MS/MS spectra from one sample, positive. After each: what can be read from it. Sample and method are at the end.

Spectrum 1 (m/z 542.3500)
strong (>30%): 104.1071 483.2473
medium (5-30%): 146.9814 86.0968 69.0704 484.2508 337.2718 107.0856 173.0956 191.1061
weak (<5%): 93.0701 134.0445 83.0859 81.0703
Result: By mass alone: 173.0956 C12H13O+, 107.0856 C8H11+, 104.1071 C5H14NO+, 86.0968 C5H12N+. Often a marker: 104.1071 (choline), 86.0968 (leucine or isoleucine immonium); isomers are possible. No formula scored well. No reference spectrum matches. RT = 2945 s

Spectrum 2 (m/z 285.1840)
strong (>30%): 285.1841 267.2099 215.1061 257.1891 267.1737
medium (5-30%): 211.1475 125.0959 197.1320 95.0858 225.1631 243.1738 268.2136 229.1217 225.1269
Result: By mass alone: 125.0959 C8H13O+, 95.0858 C7H11+. No formula scored well. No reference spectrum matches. RT = 2945 s

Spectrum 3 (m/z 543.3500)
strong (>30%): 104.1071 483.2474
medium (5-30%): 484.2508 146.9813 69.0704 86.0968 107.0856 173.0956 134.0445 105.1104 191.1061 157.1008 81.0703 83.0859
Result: By mass alone: 173.0956 C12H13O+, 157.1008 C12H13+, 107.0856 C8H11+, 104.1071 C5H14NO+, 83.0859 C6H11+. Often a marker: 104.1071 (choline); isomers are possible. No formula scored well. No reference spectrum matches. RT = 2946 s

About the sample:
Species: Aspergillus wentii
Acquired on: Q Exactive
Project: FAC-MS A terreus
MassIVE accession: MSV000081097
